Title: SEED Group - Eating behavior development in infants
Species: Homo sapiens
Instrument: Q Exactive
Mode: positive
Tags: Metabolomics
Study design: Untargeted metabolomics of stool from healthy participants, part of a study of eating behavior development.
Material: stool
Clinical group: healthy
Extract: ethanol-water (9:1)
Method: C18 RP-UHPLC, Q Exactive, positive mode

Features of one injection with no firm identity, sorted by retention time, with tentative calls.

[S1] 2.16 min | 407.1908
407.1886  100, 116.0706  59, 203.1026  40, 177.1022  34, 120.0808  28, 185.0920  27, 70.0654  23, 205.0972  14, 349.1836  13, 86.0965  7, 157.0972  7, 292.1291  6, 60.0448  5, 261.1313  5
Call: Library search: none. Candidate ion formulas, none certain: C19H27N4O6+ 0.11. Low-mass fragments fit 157.0972 C7H13N2O2+, 120.0808 C8H10N+, 116.0706 C5H10NO2+, 86.0965 C5H12N+, 70.0654 C4H8N+, 60.0448 C2H6NO+. Often a marker: 120.0808 (phenylalanine immonium), 70.0654 (proline immonium); isomers are possible.

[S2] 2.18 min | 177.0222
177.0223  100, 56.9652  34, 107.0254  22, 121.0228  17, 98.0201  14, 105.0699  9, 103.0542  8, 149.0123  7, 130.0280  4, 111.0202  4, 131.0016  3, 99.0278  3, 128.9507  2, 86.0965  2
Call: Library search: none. Formula: undetermined.

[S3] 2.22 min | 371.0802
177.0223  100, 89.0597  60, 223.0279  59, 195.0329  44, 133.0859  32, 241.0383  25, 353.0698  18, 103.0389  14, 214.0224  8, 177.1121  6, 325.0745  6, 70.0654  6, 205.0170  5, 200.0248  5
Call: Likely metal adduct ion. A better scan would help confirm this. Confidence 0.77.

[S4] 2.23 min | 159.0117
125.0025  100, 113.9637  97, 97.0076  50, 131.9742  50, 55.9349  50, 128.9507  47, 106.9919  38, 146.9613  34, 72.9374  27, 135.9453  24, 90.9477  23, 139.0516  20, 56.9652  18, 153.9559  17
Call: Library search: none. Formula: undetermined.

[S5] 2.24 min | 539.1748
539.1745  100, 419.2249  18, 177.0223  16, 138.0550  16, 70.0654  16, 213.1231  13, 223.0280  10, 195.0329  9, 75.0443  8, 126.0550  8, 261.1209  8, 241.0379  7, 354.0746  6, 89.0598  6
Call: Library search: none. Formula: undetermined. Low-mass fragments fit 138.0550 C7H8NO2+, 126.0550 C6H8NO2+, 89.0598 C4H9O2+, 75.0443 C3H7O2+, 70.0654 C4H8N+. Often a marker: 89.0598 (polyethylene glycol unit), 70.0654 (proline immonium); isomers are possible.

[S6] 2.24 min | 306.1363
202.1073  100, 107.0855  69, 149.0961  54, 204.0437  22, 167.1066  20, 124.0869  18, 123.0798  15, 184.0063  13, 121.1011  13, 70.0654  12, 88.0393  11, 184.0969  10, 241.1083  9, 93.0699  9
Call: C13H24NO5S+; most likely C13H23NO5S as [M+H]+. No structure assigned. Likely class: Carboxylic acids and derivatives. Confidence 0.88.
Peak assignments: 70.0654 C4H8N+; 88.0393 C3H6NO2+; 93.0699 C7H9+; 107.0855 C8H11+; 121.1011 C9H13+; 123.0798 C8H11O+; 149.0961 C10H13O+; 167.1066 C10H15O2+; 184.0969 C9H14NO3+; 202.1073 C9H16NO4+

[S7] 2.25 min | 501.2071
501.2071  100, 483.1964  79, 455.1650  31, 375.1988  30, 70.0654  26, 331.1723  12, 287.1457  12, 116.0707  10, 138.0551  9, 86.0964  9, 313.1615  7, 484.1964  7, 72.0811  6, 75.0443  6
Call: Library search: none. Formula: undetermined. Losses from the precursor: H2O to 483.1964, C2H6O to 455.1650. Low-mass fragments fit 138.0551 C7H8NO2+, 116.0707 C5H10NO2+, 86.0964 C5H12N+, 75.0443 C3H7O2+, 72.0811 C4H10N+, 70.0654 C4H8N+. Often a marker: 70.0654 (proline immonium); isomers are possible.

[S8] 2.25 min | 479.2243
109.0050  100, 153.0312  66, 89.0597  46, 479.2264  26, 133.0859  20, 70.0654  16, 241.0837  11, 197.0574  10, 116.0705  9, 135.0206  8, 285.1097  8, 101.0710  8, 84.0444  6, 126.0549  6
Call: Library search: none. Formula: undetermined. Low-mass fragments fit 126.0549 C6H8NO2+, 116.0705 C5H10NO2+, 101.0710 C4H9N2O+, 89.0597 C4H9O2+, 84.0444 C4H6NO+, 70.0654 C4H8N+. Often a marker: 89.0597 (polyethylene glycol unit), 70.0654 (proline immonium); isomers are possible.

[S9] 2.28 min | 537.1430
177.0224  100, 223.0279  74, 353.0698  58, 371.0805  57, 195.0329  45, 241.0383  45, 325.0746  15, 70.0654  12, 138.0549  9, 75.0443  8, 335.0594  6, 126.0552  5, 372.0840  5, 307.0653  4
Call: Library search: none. Formula: undetermined. Low-mass fragments fit 138.0549 C7H8NO2+, 126.0552 C6H8NO2+, 75.0443 C3H7O2+, 70.0654 C4H8N+.

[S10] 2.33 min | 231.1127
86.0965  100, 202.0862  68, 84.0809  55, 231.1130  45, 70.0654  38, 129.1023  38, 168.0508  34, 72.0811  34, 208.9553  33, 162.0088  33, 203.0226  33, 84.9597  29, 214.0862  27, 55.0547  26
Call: Ion formula probably C13H15N2O2+.

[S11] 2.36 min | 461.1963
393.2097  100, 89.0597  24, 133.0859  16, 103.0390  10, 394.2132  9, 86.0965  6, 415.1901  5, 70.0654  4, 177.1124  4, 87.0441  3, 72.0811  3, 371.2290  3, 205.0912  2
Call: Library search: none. Formula: undetermined. Low-mass fragments fit 103.0390 C4H7O3+, 89.0597 C4H9O2+, 86.0965 C5H12N+. Often a marker: 89.0597 (polyethylene glycol unit); isomers are possible.

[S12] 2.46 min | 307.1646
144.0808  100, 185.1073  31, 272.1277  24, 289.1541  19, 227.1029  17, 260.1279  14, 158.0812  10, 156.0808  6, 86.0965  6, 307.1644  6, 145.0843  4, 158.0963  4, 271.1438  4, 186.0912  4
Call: Ion formula probably C16H23N2O4+. Likely class: Carboxylic acids and derivatives. A better scan would help confirm this. Confidence 0.89.
Peak assignments: 86.0965 C5H12N+; 144.0808 C10H10N+; 156.0808 C11H10N+; 158.0812 C7H12NO3+; 158.0963 C11H12N+; 185.1073 C12H13N2+; 227.1029 C10H15N2O4+ loss of C6H8; 260.1279 C15H18NO3+ loss of CH5NO; 271.1438 C16H19N2O2+ loss of 2 H2O; 272.1277 C16H18NO3+ loss of H2O + NH3; 289.1541 C16H21N2O3+ loss of H2O; 307.1644 C16H23N2O4+ precursor

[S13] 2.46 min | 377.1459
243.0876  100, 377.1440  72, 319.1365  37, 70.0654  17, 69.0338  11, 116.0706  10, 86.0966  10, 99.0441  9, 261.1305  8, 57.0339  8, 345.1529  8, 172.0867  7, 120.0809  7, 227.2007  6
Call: Likely Riboflavin, Cc1cc2nc3c(=O)[nH]c(=O)nc-3n(CC(O)C(O)C(O)CO)c2cc1C (C17H20N4O6, [M+H]+). Confidence 0.74.
Peak assignments: 57.0339 C3H5O+; 69.0338 C4H5O+; 70.0654 C4H8N+; 86.0966 C5H12N+; 99.0441 C5H7O2+; 116.0706 C5H10NO2+; 120.0809 C8H10N+; 172.0867 C10H10N3+; 243.0876 C12H11N4O2+ (piece *n1c2nc(=O)[nH]c(=O)c-2nc2cc(C)c(C)cc21); 377.1440 C17H21N4O6+ precursor
Ranked candidates for C17H20N4O6 [M+H]+: 0.74 Riboflavin, Cc1cc2nc3c(=O)[nH]c(=O)nc-3n(CC(O)C(O)C(O)CO)c2cc1C; 0.07 Cc1cc2nc(-c3nnco3)c(=O)n(CC(O)C(O)C(O)CO)c2cc1C; 0.07 Cc1cc2nc3[nH]c(=O)n(CC(O)C(O)C(O)CO)c(=O)c3nc2cc1C; 0.06 Cc1cccc2c1nc1c(=O)n(C)c(=O)nc-1n2CC(O)C(O)C(O)CO; 0.06 none of these

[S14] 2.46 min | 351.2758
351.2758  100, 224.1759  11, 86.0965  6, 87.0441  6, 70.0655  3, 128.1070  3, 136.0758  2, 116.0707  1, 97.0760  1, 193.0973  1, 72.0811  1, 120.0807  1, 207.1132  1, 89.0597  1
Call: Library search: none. Candidate ion formulas, none certain: C19H35N4O2+ 0.10. Low-mass fragments fit 136.0758 C8H10NO+, 128.1070 C7H14NO+, 120.0807 C8H10N+, 116.0707 C5H10NO2+, 97.0760 C5H9N2+, 89.0597 C4H9O2+, 87.0441 C4H7O2+, 86.0965 C5H12N+, 72.0811 C4H10N+, 70.0655 C4H8N+. Often a marker: 136.0758 (tyrosine immonium), 86.0965 (leucine or isoleucine immonium), 70.0655 (proline immonium); isomers are possible.

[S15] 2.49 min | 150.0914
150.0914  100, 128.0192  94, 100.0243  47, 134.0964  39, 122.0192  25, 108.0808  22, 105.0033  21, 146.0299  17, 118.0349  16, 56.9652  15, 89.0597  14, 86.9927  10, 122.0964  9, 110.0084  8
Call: Ion formula probably C9H12NO+. A better scan would help confirm this. Much of the strong signal is not assigned to this ion.

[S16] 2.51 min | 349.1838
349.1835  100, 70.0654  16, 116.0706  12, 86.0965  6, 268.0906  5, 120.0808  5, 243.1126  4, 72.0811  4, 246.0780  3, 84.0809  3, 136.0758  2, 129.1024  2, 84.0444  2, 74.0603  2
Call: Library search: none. Formula: undetermined. Low-mass fragments fit 136.0758 C8H10NO+, 129.1024 C6H13N2O+, 120.0808 C8H10N+, 116.0706 C5H10NO2+, 86.0965 C5H12N+, 84.0809 C5H10N+, 84.0444 C4H6NO+, 74.0603 C3H8NO+, 72.0811 C4H10N+, 70.0654 C4H8N+. Often a marker: 120.0808 (phenylalanine immonium), 86.0965 (leucine or isoleucine immonium), 84.0809 (lysine or pipecolate immonium); isomers are possible.

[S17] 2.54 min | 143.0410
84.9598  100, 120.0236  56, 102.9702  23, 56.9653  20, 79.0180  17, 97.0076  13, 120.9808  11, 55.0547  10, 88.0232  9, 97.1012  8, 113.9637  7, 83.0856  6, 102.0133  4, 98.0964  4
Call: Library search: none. Formula: undetermined.

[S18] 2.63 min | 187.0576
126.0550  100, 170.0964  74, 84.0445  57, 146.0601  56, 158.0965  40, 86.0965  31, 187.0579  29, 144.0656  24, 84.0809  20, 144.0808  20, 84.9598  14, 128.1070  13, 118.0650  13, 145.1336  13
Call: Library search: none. Formula: undetermined. Low-mass fragments fit 84.0445 C4H6NO+. Often a marker: 84.0445 (glutamate or glutamine fragment); isomers are possible.

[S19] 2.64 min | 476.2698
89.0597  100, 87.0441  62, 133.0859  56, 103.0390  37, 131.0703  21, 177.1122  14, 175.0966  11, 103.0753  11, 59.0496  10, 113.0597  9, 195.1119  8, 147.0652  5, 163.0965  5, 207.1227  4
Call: C19H42NO12+; most likely C19H38O12 as [M+NH4]+. No structure assigned. Confidence 0.82.
Peak assignments: 59.0496 C3H7O+; 87.0441 C4H7O2+; 89.0597 C4H9O2+; 103.0390 C4H7O3+; 103.0753 C5H11O2+; 113.0597 C6H9O2+; 131.0703 C6H11O3+; 147.0652 C6H11O4+; 163.0965 C7H15O4+; 175.0966 C8H15O4+; 177.1122 C8H17O4+

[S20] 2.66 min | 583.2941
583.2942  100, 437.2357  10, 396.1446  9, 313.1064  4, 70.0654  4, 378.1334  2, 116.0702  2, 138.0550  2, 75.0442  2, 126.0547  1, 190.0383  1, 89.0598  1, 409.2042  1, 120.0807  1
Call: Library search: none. Formula: undetermined. Losses from the precursor: C6H10O4 to 437.2357. Low-mass fragments fit 138.0550 C7H8NO2+, 126.0547 C6H8NO2+, 120.0807 C8H10N+, 116.0702 C5H10NO2+, 89.0598 C4H9O2+, 75.0442 C3H7O2+, 70.0654 C4H8N+. Often a marker: 70.0654 (proline immonium); isomers are possible.

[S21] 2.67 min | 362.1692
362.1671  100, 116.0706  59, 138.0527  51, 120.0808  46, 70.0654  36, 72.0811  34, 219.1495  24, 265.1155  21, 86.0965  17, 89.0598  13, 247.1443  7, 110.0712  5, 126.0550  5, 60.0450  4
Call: [M+Na]+ of C16H25N3O5; a weak lead is CCC(C)C(NC(=O)C1CCC(=O)N1)C(=O)N1CCCC1C(=O)O or something close to it. This ion alone may not settle the call. Confidence 0.52.
Peak assignments: 60.0450 C2H6NO+; 70.0654 C4H8N+; 72.0811 C4H10N+; 86.0965 C5H12N+; 89.0598 C4H9O2+; 110.0712 C5H8N3+; 116.0706 C5H10NO2+; 120.0808 C8H10N+; 126.0550 C6H8NO2+; 138.0527 C5H9NNaO2+; 219.1495 C13H19N2O+; 247.1443 C14H19N2O2+; 265.1155 C11H18N2NaO4+ loss of C5H7NO; 362.1671 C16H25N3NaO5+ precursor

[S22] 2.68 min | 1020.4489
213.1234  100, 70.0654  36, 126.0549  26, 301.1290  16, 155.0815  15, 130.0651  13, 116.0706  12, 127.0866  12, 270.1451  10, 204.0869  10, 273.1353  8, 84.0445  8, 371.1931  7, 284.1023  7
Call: Ion formula probably C45H66N9O18+. Confidence 0.51.
Peak assignments: 70.0654 C4H8N+; 84.0445 C4H6NO+; 116.0706 C5H10NO2+; 126.0549 C6H8NO2+; 127.0866 C6H11N2O+; 130.0651 C9H8N+; 155.0815 C7H11N2O2+; 213.1234 C10H17N2O3+; 273.1353 C14H17N4O2+; 284.1023 C15H14N3O3+

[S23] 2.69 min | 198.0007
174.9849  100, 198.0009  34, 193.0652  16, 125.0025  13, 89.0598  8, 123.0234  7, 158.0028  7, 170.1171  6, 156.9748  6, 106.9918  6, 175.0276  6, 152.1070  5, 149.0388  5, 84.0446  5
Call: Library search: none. Formula: undetermined.

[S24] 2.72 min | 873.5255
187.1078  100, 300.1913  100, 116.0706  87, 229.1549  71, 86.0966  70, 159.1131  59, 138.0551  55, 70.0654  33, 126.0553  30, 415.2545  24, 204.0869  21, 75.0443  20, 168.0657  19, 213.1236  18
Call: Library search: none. Formula: undetermined. Low-mass fragments fit 168.0657 C8H10NO3+, 159.1131 C7H15N2O2+, 138.0551 C7H8NO2+, 126.0553 C6H8NO2+, 116.0706 C5H10NO2+, 86.0966 C5H12N+, 75.0443 C3H7O2+, 70.0654 C4H8N+. Often a marker: 86.0966 (leucine or isoleucine immonium), 70.0654 (proline immonium); isomers are possible.

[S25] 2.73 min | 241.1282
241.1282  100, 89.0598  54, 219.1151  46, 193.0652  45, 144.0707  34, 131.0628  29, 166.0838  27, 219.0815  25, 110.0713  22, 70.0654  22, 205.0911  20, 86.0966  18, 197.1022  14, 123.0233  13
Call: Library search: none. Formula: undetermined. Low-mass fragments fit 110.0713 C5H8N3+, 89.0598 C4H9O2+, 86.0966 C5H12N+, 70.0654 C4H8N+. Often a marker: 110.0713 (histidine immonium), 89.0598 (polyethylene glycol unit), 86.0966 (leucine or isoleucine immonium); isomers are possible.

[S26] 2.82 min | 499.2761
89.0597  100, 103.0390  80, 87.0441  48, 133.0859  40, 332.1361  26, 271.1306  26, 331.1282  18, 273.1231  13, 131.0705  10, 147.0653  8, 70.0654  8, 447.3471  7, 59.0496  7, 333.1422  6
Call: C22H43O12+; most likely C22H42O12 as [M+H]+. No structure assigned. Confidence 0.81.
Peak assignments: 59.0496 C3H7O+; 87.0441 C4H7O2+; 89.0597 C4H9O2+; 103.0390 C4H7O3+; 131.0705 C6H11O3+; 147.0653 C6H11O4+
Ranked candidates for C22H42O12 [M+H]+: 0.15 O=C1COCCOCCOCCOCCOCCOCCOCCOCCOCCOCCO1 (in silico); 0.07 CC(C)(C)OC(=O)COCCOCCOCCOCCOCCOCCOCCOCC(=O)O; 0.78 none of these

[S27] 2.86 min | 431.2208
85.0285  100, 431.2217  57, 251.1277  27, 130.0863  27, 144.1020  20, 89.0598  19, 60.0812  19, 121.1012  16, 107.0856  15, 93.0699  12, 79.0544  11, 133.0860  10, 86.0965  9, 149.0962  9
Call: Ion formula probably C20H35N2O6S+. Confidence 0.59.
Peak assignments: 60.0812 C3H10N+; 79.0544 C6H7+; 85.0285 C4H5O2+; 86.0965 C5H12N+; 89.0598 C4H9O2+; 93.0699 C7H9+; 107.0856 C8H11+; 121.1012 C9H13+; 130.0863 C6H12NO2+; 144.1020 C7H14NO2+; 149.0962 C10H13O+; 251.1277 C14H19O4+; 431.2217 C20H35N2O6S+ precursor

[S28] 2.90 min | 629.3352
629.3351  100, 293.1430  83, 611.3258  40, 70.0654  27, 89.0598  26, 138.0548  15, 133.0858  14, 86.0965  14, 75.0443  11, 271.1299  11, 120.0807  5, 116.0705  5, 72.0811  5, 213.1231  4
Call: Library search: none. Formula: undetermined. Losses from the precursor: H2O to 611.3258. Low-mass fragments fit 138.0548 C7H8NO2+, 120.0807 C8H10N+, 116.0705 C5H10NO2+, 89.0598 C4H9O2+, 86.0965 C5H12N+, 75.0443 C3H7O2+, 72.0811 C4H10N+, 70.0654 C4H8N+. Often a marker: 89.0598 (polyethylene glycol unit), 86.0965 (leucine or isoleucine immonium), 70.0654 (proline immonium); isomers are possible.

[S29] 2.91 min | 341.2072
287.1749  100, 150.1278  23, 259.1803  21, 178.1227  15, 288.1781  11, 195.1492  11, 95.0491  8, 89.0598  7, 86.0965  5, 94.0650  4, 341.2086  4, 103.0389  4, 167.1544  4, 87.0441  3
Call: Ion formula probably C17H29N2O5+. This ion alone may not settle the call. Confidence 0.52.
Peak assignments: 86.0965 C5H12N+; 94.0650 C6H8N+; 95.0491 C6H7O+; 103.0389 C4H7O3+; 150.1278 C10H16N+; 178.1227 C11H16NO+; 195.1492 C11H19N2O+; 259.1803 C16H23N2O+ loss of CH6O4; 287.1749 C17H23N2O2+ loss of 3 H2O; 341.2086 C17H29N2O5+ precursor
